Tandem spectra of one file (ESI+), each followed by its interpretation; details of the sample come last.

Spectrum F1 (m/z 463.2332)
81.0696:107 <C6H9+>
93.0689:87 <C7H9+>
97.0644:121 <C6H9O+>
109.0654:84 <C7H9O+>
147.0779:114
147.1177:104
159.1165:113 <C12H15+>
161.0947:152
161.1308:112
163.1099:87
175.1467:117
189.1277:184 <C13H17O+>
209.1331:131 <C16H17+>
210.1348:91
211.1463:100
213.1635:137 <C16H21+>
251.1785:374 <C19H23+>
269.1891:853 <C19H25O+>
270.1927:136
287.2011:1000 <C19H27O2+>
288.2031:171
463.2299:253 <precursor>
-> Tentative composition C25H35O8+. Estimated probability 0.54. Observed at 4.3 min.

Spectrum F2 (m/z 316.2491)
85.0290:1000 <C4H5O2+>
98.9754:188
99.0430:73 <C5H7O2+>
144.1010:53 <C7H14NO2+>
147.1171:84 <C11H15+>
149.0562:72
153.1290:51
159.1139:56
161.1313:82
172.9772:160
190.9864:88
257.1767:85
283.2372:69
316.2478:158 <precursor>
-> The ion is C17H34NO4+. Likely class: Fatty Acyls. This scan alone may not settle the call. Estimated probability 0.94. Observed at 4.8 min.

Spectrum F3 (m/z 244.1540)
85.0284:1000 <C4H5O2+>
118.0676:50
143.0747:86
146.0601:214 <C9H8NO+ (C3H14O3 lost)>
170.0613:57
185.0767:121
188.0693:133
-> The ion is C12H22NO4+. Likely class: Fatty Acyls. This scan alone may not settle the call. Estimated probability 0.92. Observed at 1.4 min.

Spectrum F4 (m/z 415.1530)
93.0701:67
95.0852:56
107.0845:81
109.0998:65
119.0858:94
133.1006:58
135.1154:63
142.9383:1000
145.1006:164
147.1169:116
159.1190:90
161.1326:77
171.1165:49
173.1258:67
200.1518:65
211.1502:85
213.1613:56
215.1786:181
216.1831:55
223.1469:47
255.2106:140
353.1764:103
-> Low-mass fragments fit 161.1326 C12H17+, 147.1169 C11H15+, 145.1006 C11H13+, 133.1006 C10H13+, 119.0858 C9H11+, 95.0852 C7H11+, 93.0701 C7H9+. Observed at 4.7 min.

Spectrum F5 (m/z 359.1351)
71.0476:43
96.0803:48 <C6H10N+>
99.0456:48
107.0843:66
117.0563:84 <C8H7N+•>
170.1158:84
172.0858:104 <C10H10N3+>
181.0838:56
198.0654:101 <C11H8N3O+>
215.1402:177
216.0757:129 <C11H10N3O2+>
243.0869:643 <C12H11N4O2+>
244.0890:134
268.0535:49
293.0544:47
341.1266:73
359.1330:1000 <precursor>
-> Tentative composition C17H19N4O5+. Likely class: Pteridines and derivatives. Estimated probability 0.58. Observed at 3.1 min.
Structure candidates for C17H20N4O6 [M+H-H2O]+, most likely first: Riboflavin, Cc1cc2nc3c(=O)[nH]c(=O)nc-3n(CC(O)C(O)C(O)CO)c2cc1C, p=30%; not listed, p=70%

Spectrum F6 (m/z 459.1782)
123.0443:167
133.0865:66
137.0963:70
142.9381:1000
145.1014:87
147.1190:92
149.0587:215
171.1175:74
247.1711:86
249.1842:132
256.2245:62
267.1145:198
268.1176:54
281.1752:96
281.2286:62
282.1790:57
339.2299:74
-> Low-mass fragments fit 145.1014 C11H13+, 137.0963 C9H13O+, 123.0443 C7H7O2+. Observed at 4.2 min.

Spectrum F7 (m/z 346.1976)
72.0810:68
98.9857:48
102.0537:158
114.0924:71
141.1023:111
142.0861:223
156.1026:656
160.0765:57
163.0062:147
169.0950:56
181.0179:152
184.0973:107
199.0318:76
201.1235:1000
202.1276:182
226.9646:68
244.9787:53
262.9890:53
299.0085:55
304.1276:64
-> Low-mass fragments fit 142.0861 C7H12NO2+, 141.1023 C7H13N2O+, 72.0810 C4H10N+. Observed at 2.3 min.

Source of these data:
Sample origin: Homo sapiens
Acquired on: maXis
Study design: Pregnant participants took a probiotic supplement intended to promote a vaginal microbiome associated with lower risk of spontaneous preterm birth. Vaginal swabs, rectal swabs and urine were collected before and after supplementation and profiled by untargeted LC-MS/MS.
Clinical group: pregnant
Treatment: before probiotic supplement
Material: urine
Method: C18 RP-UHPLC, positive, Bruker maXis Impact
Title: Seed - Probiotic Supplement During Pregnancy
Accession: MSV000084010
